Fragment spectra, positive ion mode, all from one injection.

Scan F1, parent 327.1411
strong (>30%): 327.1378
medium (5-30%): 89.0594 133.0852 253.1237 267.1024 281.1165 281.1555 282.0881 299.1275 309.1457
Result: Probably not a sample metabolite as such: iron adduct ion, FeC16H30NCl+. Confidence 0.56. It comes off at 4.3 min.

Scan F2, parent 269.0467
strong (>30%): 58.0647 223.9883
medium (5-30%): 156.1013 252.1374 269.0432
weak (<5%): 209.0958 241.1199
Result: Mass differences fit C2H7N to 223.9883. Fragments with one fitting formula: 58.0647 C3H8N+. Formula: undetermined. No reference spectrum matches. It comes off at 4.4 min.

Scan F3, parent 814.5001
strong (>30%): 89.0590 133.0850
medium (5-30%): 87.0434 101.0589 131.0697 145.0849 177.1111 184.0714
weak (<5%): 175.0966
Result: Ion C35H76NO19+, likely [M+NH4]+ of C35H72O19; structure open. Confidence 0.89. It comes off at 4.4 min.
Fragment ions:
- 87.0434: C4H7O2+
- 89.0590: C4H9O2+
- 101.0589: C5H9O2+
- 131.0697: C6H11O3+
- 133.0850: C6H13O3+
- 145.0849: C7H13O3+
- 177.1111: C8H17O4+
Structure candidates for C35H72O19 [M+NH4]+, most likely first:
- OCCOCCOCCOCCOCCOCCOCCOCCOCCOCCOCCOCCOCCOCCOCCOCCOCC(O)CO (in silico) (0.08)
- OCCOCCOCCOCCOCC(COCCOCCOCCO)(COCCOCCOCCOCCO)COCCOCCOCCOCCO (0.05)
- other (0.87)

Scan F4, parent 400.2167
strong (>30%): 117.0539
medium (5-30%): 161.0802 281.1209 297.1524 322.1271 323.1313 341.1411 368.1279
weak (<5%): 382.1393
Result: Ion C16H34NO10+, likely [M+NH4]+ of C16H30O10; structure open. Class: Carboxylic acids and derivatives. Confidence 0.82. It comes off at 4.6 min.
Fragment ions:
- 117.0539: C5H9O3+
- 161.0802: C7H13O4+
- 281.1209: C11H21O8+
- 297.1524: C12H25O8+
- 323.1313: C13H23O9+ loss of C3H11NO
- 341.1411: C13H25O10+ loss of C3H9N
Structure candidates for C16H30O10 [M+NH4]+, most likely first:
- COC(=O)COCCOCCOCCOCCOCCOCC(=O)OC (0.48)
- O=C(O)CCOCCOCCOCCOCCOCCOCCC(=O)O (0.19)
- other (0.33)

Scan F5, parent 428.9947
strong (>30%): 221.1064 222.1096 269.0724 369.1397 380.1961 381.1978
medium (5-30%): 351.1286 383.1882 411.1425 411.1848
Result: Formula: undetermined. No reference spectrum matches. It comes off at 4.8 min.

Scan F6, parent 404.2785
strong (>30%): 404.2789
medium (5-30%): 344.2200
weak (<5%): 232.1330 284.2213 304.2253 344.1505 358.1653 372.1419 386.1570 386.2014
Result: Best ion formula, uncertain: C24H38NO4+. Confidence 0.84. It comes off at 5.2 min.
Fragment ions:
- 284.2213: C16H30NO3+
- 304.2253: C19H30NO2+
- 344.2200: C21H30NO3+ loss of C3H8O
- 404.2789: C24H38NO4+ precursor

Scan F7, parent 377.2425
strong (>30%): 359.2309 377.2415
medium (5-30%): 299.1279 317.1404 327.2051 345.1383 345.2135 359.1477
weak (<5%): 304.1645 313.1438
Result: Best ion formula, uncertain: C21H33N2O4+. Confidence 0.59. It comes off at 5.4 min.
Fragment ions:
- 327.2051: C20H27N2O2+ loss of CH6O2
- 359.2309: C21H31N2O3+ loss of H2O
- 377.2415: C21H33N2O4+ precursor

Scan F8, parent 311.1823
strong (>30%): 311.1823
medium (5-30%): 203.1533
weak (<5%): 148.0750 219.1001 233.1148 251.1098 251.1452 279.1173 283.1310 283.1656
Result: Formula: undetermined. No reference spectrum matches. It comes off at 6.1 min.

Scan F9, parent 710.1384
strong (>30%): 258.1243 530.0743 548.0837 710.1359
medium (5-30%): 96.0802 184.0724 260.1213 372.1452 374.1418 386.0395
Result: Mass differences fit C6H10O5 to 548.0837, C6H12O6 to 530.0743. Fragments with one fitting formula: 96.0802 C6H10N+. Formula: undetermined. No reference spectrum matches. It comes off at 6.1 min.

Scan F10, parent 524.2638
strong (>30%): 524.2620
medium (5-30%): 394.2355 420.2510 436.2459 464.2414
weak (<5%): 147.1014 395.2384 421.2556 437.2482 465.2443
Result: Best ion formula, uncertain: C30H38NO7+. Confidence 0.69. It comes off at 6.2 min.
Fragment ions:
- 147.1014: C7H15O3+
- 394.2355: C25H32NO3+
- 420.2510: C27H34NO3+
- 436.2459: C27H34NO4+ loss of C3H4O3
- 464.2414: C28H34NO5+ loss of C2H4O2
- 524.2620: C30H38NO7+ precursor

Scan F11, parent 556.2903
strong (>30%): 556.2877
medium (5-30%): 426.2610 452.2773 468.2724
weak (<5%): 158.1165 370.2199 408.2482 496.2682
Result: Mass differences fit C2H4O2 to 496.2682. Ranked ion formulas (unconfirmed): C31H42NO8+ (score 0.79, explains 100%); C26H47NNaO8S+ (score 0.10, explains 100%). Assuming C31H42NO8+: peaks explained: 496.2682 C29H38NO6+, 468.2724 C28H38NO5+, 452.2773 C28H38NO4+, 426.2610 C26H36NO4+, 370.2199 C19H32NO6+, 158.1165 C8H16NO2+. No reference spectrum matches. It comes off at 6.3 min.

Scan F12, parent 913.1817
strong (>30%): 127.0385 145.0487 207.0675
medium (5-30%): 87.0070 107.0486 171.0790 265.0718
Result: Fragments with one fitting formula: 145.0487 C6H9O4+, 127.0385 C6H7O3+, 107.0486 C7H7O+, 87.0070 C3H3O3+. Formula: undetermined. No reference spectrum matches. It comes off at 6.7 min.

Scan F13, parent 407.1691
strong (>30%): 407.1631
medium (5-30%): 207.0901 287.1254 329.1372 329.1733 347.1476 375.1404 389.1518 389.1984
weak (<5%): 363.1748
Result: Mass differences fit CH4O to 375.1404, C2H4O2 to 347.1476. Formula: undetermined. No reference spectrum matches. It comes off at 6.7 min.

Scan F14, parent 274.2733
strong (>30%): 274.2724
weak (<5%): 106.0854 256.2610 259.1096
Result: Ion formula C16H36NO2+; adduct and structure open. It comes off at 7.3 min.

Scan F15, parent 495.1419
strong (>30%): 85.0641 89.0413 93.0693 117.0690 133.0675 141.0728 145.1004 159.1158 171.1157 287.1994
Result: Fragments with one fitting formula: 171.1157 C13H15+, 159.1158 C12H15+, 145.1004 C11H13+, 117.0690 C9H9+, 93.0693 C7H9+, 85.0641 C5H9O+. Ranked ion formulas (unconfirmed): C22H27N2O9S+ (score 0.28, explains 100%). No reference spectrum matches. It comes off at 7.6 min.

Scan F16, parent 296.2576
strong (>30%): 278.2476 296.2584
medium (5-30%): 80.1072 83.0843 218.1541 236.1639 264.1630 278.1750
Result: Ion formula C18H34NO2+; adduct and structure open. It comes off at 8.1 min.

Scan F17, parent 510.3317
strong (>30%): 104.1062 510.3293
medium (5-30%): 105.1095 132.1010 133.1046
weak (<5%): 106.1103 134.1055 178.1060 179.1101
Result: Fragments with one fitting formula: 132.1010 C6H14NO2+, 104.1062 C5H14NO+. Often a marker: 104.1062 (choline); isomers are possible. Formula: undetermined. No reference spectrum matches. It comes off at 8.2 min.

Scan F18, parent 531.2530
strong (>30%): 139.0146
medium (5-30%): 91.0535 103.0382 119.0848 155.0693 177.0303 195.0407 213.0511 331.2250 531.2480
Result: Fragments with one fitting formula: 155.0693 C8H11O3+, 119.0848 C9H11+, 103.0382 C4H7O3+, 91.0535 C7H7+. Ranked ion formulas (unconfirmed): C26H44O7PS+ (score 0.10, explains 100%). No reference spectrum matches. It comes off at 8.3 min.

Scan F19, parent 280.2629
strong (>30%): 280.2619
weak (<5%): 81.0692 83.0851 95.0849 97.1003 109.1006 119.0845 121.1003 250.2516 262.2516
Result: Tentatively the lipid SPB 18:2;O2 (C18H35NO2, [M+H-H2O]+). Confidence 0.58. It comes off at 8.4 min.
Fragment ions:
- 81.0692: C6H9+
- 83.0851: C6H11+
- 95.0849: C7H11+
- 97.1003: C7H13+
- 109.1006: C8H13+
- 119.0845: C9H11+
- 121.1003: C9H13+
- 250.2516: C17H32N+ loss of CH2O
- 262.2516: C18H32N+ loss of H2O
- 280.2619: C18H34NO+ precursor

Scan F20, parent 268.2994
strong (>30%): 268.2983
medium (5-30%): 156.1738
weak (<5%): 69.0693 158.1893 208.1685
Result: Ion C18H38N+, likely [M]+ of C18H38N; structure open. Class: Organonitrogen compounds. Confidence 0.85. It comes off at 8.4 min.
Fragment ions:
- 69.0693: C5H9+
- 156.1738: C10H22N+
- 158.1893: C10H24N+
- 268.2983: C18H38N+ precursor
Structure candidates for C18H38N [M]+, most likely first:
- C=CCCCCCC[N+](C)(C)CCCCCCCC (in silico) (0.18)
- other (0.82)

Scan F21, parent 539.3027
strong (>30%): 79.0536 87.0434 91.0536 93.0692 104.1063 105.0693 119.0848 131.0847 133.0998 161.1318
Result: Fragments with one fitting formula: 161.1318 C12H17+, 131.0847 C10H11+, 119.0848 C9H11+, 105.0693 C8H9+, 104.1063 C5H14NO+, 93.0692 C7H9+, 91.0536 C7H7+, 87.0434 C4H7O2+, 79.0536 C6H7+. Often a marker: 104.1063 (choline), 91.0536 (benzyl or tropylium); isomers are possible. Ranked ion formulas (unconfirmed): C31H44N2O4P+ (score 0.33, explains 87%). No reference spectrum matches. It comes off at 8.6 min.

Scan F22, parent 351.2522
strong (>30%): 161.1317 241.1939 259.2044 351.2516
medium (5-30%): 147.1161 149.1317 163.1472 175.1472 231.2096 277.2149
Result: Likely the lipid MG 18:4 (C21H34O4, [M+H]+). Confidence 0.73. It comes off at 8.7 min.
Fragment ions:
- 147.1161: C11H15+
- 149.1317: C11H17+
- 161.1317: C12H17+
- 163.1472: C12H19+
- 175.1472: C13H19+
- 231.2096: C17H27+
- 241.1939: C18H25+
- 259.2044: C18H27O+ loss of C3H8O3
- 277.2149: C18H29O2+ loss of C3H6O2
- 351.2516: C21H35O4+ precursor

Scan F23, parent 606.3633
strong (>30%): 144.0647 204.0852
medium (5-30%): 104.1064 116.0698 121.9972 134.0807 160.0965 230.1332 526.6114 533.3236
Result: Fragments with one fitting formula: 160.0965 C7H14NO3+, 144.0647 C6H10NO3+, 134.0807 C5H12NO3+, 116.0698 C5H10NO2+, 104.1064 C5H14NO+. Formula: undetermined. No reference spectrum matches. It comes off at 9.0 min.

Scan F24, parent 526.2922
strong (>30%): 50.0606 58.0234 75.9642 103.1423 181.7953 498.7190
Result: Best ion formula, uncertain: C30H36N7O2+. It comes off at 9.0 min.

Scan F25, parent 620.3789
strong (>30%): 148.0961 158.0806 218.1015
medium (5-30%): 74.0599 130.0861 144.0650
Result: Ranked ion formulas (unconfirmed): C34H54NO9+ (score 0.80, explains 100%). Assuming C34H54NO9+: fragment formulas: 218.1015 C9H16NO5+, 158.0806 C7H12NO3+. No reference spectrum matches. It comes off at 9.1 min.

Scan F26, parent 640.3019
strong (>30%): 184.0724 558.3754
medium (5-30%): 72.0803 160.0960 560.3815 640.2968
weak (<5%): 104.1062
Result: Fragments with one fitting formula: 160.0960 C7H14NO3+, 72.0803 C4H10N+. Formula: undetermined. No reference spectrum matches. It comes off at 9.5 min.

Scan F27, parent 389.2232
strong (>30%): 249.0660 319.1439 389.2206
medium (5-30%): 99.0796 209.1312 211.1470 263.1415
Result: Ranked ion formulas (unconfirmed): C23H34O3P+ (score 0.54, explains 87%). Assuming C23H34O3P+: peaks explained: 319.1439 C18H24O3P+, 249.0660 C13H14O3P+, 211.1470 C16H19+, 209.1312 C16H17+. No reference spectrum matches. It comes off at 10.5 min.

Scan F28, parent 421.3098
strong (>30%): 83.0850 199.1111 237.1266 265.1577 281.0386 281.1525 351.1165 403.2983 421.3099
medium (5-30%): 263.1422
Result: Best ion formula, uncertain: C29H41O2+. This scan alone may not settle the call. Confidence 0.78. It comes off at 10.8 min.
Fragment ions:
- 83.0850: C6H11+
- 199.1111: C14H15O+
- 237.1266: C17H17O+
- 263.1422: C19H19O+
- 265.1577: C19H21O+
- 281.1525: C19H21O2+
- 403.2983: C29H39O+ loss of H2O
- 421.3099: C29H41O2+ precursor

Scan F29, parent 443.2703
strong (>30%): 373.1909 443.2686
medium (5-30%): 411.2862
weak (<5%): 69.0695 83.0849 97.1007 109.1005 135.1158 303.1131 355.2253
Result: Best ion formula, uncertain: C27H40O3P+. Confidence 0.65. It comes off at 10.9 min.
Fragment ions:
- 69.0695: C5H9+
- 83.0849: C6H11+
- 97.1007: C7H13+
- 109.1005: C8H13+
- 135.1158: C10H15+
- 303.1131: C17H20O3P+
- 373.1909: C22H30O3P+ loss of C5H10
- 443.2686: C27H40O3P+ precursor
Structure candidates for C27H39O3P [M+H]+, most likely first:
- CCC(C)(C)c1cc2c(c(C(C)(C)CC)c1)OP(=O)(O)c1cc(C(C)(C)CC)ccc1-2 (0.10)
- other (0.90)

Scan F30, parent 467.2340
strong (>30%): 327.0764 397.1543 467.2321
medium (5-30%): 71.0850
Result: Best ion formula, uncertain: C28H36O4P+. Confidence 0.68. It comes off at 11.0 min.
Fragment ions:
- 71.0850: C5H11+
- 327.0764: C18H16O4P+
- 397.1543: C23H26O4P+ loss of C5H10
- 467.2321: C28H36O4P+ precursor

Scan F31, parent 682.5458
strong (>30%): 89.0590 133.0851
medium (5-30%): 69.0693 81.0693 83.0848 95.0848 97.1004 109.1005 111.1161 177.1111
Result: [M+NH4]+ of C36H72O10; a weak lead is CCCCCCCCC=CCCCCCCCCOCCOCCOCCOCCOCCOCCOCCOCCOCCO or something close to it. Class: Organooxygen compounds. Confidence 0.59. It comes off at 11.2 min.
Fragment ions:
- 69.0693: C5H9+
- 81.0693: C6H9+
- 83.0848: C6H11+
- 95.0848: C7H11+
- 97.1004: C7H13+
- 109.1005: C8H13+
- 111.1161: C8H15+
Structure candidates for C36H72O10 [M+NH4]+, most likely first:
- CCCCCCCCC=CCCCCCCCCOCCOCCOCCOCCOCCOCCOCCOCCOCCO (0.59)
- other (0.41)

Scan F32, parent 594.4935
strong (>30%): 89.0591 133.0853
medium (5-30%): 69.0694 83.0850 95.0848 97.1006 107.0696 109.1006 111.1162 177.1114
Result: [M+NH4]+ of C32H64O8; a weak lead is CCCCCCCCC=CCCCCCCCCOCCOCCOCCOCCOCCOCCOCCO or something close to it. Class: Organooxygen compounds. Confidence 0.60. It comes off at 11.2 min.
Fragment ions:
- 69.0694: C5H9+
- 83.0850: C6H11+
- 95.0848: C7H11+
- 97.1006: C7H13+
- 107.0696: C4H11O3+
- 109.1006: C8H13+
- 111.1162: C8H15+
Structure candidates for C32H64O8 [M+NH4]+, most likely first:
- CCCCCCCCC=CCCCCCCCCOCCOCCOCCOCCOCCOCCOCCO (0.60)
- other (0.40)

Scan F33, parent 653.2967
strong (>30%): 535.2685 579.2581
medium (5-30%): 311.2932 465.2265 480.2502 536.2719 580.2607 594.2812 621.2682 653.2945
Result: Ion C37H41N4O7+, likely [M+H]+ of C37H40N4O7; structure open. Confidence 0.77. It comes off at 11.2 min.
Fragment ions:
- 465.2265: C29H29N4O2+
- 480.2502: C32H34NO3+
- 535.2685: C33H35N4O3+
- 579.2581: C34H35N4O5+ loss of C3H6O2
- 621.2682: C36H37N4O6+ loss of CH4O
- 653.2945: C37H41N4O7+ precursor
Structure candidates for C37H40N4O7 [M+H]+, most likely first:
- C=Cc1c2[nH]c(c1C)C=C1N=C(C(=C(O)C(=O)OC)C3=NC(=CC4=NC(=C2)C(C)=C4CC)C(C)=C3C(=O)OC)C(CCC(=O)OC)C1C (0.13)
- other (0.87)

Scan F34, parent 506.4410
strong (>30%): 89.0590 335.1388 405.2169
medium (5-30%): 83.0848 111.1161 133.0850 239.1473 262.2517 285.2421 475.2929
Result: Best ion formula, uncertain: C28H60NO6+. This ion alone may not settle the call. Some main peaks are unassigned, so the spectrum may be mixed. It comes off at 11.2 min.

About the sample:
Source given for the study: environmental samples
MS platform: LTQ Orbitrap Elite
Material: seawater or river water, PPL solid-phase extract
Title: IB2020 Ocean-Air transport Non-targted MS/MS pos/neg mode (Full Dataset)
